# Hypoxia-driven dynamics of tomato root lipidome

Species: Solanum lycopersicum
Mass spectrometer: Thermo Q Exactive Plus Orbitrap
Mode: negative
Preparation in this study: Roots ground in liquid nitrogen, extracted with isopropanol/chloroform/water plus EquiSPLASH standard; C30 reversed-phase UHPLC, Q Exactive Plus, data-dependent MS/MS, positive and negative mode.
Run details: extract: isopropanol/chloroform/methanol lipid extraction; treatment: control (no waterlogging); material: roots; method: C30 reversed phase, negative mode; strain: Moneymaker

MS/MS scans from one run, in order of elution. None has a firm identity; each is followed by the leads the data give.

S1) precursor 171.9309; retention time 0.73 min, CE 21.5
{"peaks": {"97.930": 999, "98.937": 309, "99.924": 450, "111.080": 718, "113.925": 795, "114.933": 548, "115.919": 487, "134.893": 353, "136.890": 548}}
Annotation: Likely inorganic or metal-containing ion.

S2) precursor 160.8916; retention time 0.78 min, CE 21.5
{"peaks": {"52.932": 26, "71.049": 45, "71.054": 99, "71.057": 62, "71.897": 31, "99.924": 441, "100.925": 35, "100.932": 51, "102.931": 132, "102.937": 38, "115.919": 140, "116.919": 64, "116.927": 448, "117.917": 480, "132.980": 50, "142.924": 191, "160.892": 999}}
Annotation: Likely inorganic or metal-containing ion. The spectrum may be mixed.

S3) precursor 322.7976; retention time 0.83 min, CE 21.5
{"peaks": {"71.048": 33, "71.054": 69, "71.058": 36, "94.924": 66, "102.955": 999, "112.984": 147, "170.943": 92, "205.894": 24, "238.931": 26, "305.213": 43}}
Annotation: Likely inorganic or metal-containing ion.

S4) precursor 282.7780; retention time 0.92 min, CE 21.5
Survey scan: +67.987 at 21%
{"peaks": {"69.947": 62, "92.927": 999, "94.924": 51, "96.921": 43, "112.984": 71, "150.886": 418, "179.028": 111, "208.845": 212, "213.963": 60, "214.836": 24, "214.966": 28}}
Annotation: Likely inorganic or metal-containing ion.

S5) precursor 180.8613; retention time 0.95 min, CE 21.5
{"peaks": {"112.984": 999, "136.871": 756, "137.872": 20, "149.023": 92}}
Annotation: Likely inorganic or metal-containing ion. The spectrum may be mixed.

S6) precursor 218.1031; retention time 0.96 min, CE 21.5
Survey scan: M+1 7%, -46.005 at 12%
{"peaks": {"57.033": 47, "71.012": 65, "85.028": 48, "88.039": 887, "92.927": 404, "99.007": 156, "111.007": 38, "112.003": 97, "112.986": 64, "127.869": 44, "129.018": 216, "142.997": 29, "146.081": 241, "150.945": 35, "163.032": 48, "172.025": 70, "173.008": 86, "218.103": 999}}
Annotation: Composition C9H16NO5-; not identified further.

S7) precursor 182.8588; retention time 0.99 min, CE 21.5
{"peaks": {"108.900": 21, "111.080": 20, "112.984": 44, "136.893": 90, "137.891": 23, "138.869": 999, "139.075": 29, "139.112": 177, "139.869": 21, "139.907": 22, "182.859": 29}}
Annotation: Likely inorganic or metal-containing ion. The spectrum may be mixed.

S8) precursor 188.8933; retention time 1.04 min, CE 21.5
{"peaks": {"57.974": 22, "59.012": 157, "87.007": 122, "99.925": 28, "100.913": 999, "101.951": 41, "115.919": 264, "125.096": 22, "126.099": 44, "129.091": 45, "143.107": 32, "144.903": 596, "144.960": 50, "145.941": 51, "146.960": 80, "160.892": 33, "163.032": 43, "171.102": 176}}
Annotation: Likely inorganic or metal-containing ion. The spectrum may be mixed.
